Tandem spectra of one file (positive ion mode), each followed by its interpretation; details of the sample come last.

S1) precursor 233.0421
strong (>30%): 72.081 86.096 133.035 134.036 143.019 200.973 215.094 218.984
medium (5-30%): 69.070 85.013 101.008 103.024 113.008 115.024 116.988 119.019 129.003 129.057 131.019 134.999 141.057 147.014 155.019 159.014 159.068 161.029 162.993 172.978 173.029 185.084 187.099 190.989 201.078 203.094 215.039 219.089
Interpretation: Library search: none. Formula: undetermined. Fragments with one fitting formula: 72.081 C4H10N+. Elutes at 0.3 min.

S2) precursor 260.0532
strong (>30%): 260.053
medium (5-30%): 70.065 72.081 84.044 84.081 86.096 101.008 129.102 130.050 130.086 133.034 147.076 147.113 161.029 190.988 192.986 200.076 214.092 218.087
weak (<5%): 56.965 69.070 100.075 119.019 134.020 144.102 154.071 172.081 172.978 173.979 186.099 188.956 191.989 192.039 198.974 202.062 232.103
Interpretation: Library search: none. Ranked ion formulas (unconfirmed): C6H15NO8P+ (score 0.18, explains 48%). Fragments with one fitting formula: 130.050 C5H8NO3+, 100.075 C5H10NO+, 84.044 C4H6NO+, 72.081 C4H10N+, 70.065 C4H8N+, 69.070 C5H9+. Often a marker: 84.044 (glutamate or glutamine fragment), 70.065 (proline immonium); isomers are possible. Elutes at 0.3 min.

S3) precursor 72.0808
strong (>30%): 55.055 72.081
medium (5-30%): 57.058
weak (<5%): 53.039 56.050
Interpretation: Ion formula C4H10N+; adduct and structure open. Possibly formed in the source. Confidence 1.00. Elutes at 0.3 min.
Fragment ions: m/z 72.081 C4H10N+ precursor; m/z 56.050 C3H6N+; m/z 55.055 C4H7+

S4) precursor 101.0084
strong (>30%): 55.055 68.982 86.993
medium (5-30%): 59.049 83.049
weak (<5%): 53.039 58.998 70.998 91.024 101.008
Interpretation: Probably not a sample metabolite as such: magnesium adduct ion, MgC2H5O3+. Confidence 0.97. Elutes at 0.3 min.

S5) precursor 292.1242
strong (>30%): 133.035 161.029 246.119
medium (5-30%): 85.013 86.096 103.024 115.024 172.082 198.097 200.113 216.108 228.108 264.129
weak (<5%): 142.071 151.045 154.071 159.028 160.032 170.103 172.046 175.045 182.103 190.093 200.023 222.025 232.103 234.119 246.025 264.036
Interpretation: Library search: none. Formula: undetermined. Mass differences fit CO to 264.129, CH2O2 to 246.119, CH2O2 + H2O to 228.108. Fragments with one fitting formula: 86.096 C5H12N+. Elutes at 0.3 min.

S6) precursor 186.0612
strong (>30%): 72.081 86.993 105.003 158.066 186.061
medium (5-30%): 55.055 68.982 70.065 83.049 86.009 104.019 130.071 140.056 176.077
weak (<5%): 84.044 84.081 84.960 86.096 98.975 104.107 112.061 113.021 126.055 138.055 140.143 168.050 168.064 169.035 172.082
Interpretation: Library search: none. Formula: undetermined. Mass differences fit CO to 158.066. Elutes at 0.3 min.

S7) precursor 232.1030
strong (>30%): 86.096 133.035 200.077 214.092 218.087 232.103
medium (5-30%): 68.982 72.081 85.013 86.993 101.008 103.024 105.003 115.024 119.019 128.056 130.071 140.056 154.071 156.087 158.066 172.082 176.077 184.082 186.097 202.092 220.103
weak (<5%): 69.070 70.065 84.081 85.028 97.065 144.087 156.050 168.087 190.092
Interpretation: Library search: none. Formula: undetermined. Mass differences fit H2O to 214.092, CH2O to 202.092, CH4O to 200.077, C2H4O2 to 172.082. Elutes at 0.3 min.

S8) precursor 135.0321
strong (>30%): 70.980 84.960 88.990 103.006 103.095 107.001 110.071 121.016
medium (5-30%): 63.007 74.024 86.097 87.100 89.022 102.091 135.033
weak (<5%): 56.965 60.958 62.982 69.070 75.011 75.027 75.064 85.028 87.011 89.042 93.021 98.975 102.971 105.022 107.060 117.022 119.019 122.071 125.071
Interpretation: Probably not a sample metabolite as such: magnesium adduct ion, MgC3H11O2S+. Confidence 0.71. Elutes at 0.3 min.

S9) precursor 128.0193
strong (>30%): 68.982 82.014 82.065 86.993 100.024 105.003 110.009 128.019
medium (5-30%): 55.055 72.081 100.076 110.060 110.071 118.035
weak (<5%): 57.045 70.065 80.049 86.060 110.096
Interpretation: Probably not a sample metabolite as such: magnesium adduct ion, MgC3H6NO3+. Confidence 0.87. Elutes at 0.3 min.

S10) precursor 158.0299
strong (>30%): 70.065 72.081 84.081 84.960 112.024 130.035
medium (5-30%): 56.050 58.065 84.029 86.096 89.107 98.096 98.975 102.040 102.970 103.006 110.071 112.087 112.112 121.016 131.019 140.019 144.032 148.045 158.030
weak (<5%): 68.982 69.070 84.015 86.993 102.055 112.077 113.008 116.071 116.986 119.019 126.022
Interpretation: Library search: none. Formula: undetermined. Mass differences fit H2O to 140.019, CO to 130.035, CH2O2 to 112.024, C2H2O3 to 84.029. Elutes at 0.3 min.

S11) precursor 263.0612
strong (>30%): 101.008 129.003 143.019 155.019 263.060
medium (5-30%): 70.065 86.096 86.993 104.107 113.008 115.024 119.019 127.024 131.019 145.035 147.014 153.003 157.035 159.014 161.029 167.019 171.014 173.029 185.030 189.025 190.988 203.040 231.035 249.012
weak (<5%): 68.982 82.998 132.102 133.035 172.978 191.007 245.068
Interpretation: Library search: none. Formula: undetermined. Mass differences fit CH4O to 231.035, C2H4O2 to 203.040, C5H8O4 to 131.019, C6H10O5 to 101.008. Fragments with one fitting formula: 70.065 C4H8N+. Elutes at 0.3 min.

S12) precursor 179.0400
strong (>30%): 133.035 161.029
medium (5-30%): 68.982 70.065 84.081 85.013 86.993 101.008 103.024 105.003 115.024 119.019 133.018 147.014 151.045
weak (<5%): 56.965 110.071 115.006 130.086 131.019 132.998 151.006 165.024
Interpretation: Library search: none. Formula: undetermined. Mass differences fit H2O to 161.029, CH4O to 147.014, CH2O2 to 133.035, C2H4O2 to 119.019. Elutes at 0.3 min.

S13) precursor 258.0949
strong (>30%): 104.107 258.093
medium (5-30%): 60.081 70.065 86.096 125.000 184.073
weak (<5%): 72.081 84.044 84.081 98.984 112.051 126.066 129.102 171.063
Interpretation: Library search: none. Ranked ion formulas (unconfirmed): C15H16NOS+ (score 0.33, explains 55%); C9H17NNaO6+ (score 0.14, explains 79%). Fragments with one fitting formula: 104.107 C5H14NO+, 86.096 C5H12N+, 84.081 C5H10N+, 70.065 C4H8N+, 60.081 C3H10N+. Often a marker: 104.107 (choline); isomers are possible. Elutes at 0.4 min.

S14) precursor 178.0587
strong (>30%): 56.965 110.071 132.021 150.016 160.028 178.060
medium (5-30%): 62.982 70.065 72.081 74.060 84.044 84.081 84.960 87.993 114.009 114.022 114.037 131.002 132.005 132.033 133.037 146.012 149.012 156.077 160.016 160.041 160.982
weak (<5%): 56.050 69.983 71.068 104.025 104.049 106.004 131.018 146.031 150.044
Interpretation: Tentative composition C6H9N3NaO2+. This scan alone may not settle the call. Some main peaks are unassigned, so the spectrum may be mixed. Elutes at 0.4 min.

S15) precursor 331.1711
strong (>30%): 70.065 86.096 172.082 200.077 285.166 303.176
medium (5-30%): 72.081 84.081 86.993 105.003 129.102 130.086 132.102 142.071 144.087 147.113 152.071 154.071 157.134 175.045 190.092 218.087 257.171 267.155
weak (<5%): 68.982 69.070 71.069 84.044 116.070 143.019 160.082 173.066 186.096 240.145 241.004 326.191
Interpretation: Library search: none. Formula: undetermined. Mass differences fit CO to 303.176, CH2O2 to 285.166, C2H2O3 to 257.171. Fragments with one fitting formula: 147.113 C6H15N2O2+, 132.102 C6H14NO2+, 130.086 C6H12NO2+, 129.102 C6H13N2O+, 86.096 C5H12N+, 84.081 C5H10N+, 72.081 C4H10N+, 70.065 C4H8N+. Often a marker: 86.096 (leucine or isoleucine immonium), 84.081 (lysine or pipecolate immonium), 70.065 (proline immonium); isomers are possible. Elutes at 0.4 min.

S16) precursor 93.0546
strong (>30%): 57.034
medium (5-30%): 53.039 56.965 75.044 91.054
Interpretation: [M+H]+ of C3H8O3; best candidate, uncertain: Glycerol, OCC(O)CO. Class: Organooxygen compounds. Confidence 0.57. Elutes at 0.4 min.
Chance of each structure for C3H8O3 [M+H]+: 57% Glycerol, OCC(O)CO; 43% not listed
Fragment ions: m/z 75.044 C3H7O2+; m/z 57.034 C3H5O+

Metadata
Sample origin: Mus musculus
Mass spectrometer: Q Exactive
Study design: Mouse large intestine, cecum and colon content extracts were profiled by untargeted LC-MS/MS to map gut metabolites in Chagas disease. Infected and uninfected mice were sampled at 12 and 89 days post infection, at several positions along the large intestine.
This injection: time: 89 days post infection; material: colon contents; method: reverse phase C8, positive ESI, Q Exactive Plus, ddMS2; treatment: uninfected control
Project: Mice GIMap Large-Intestine Positive
Accession: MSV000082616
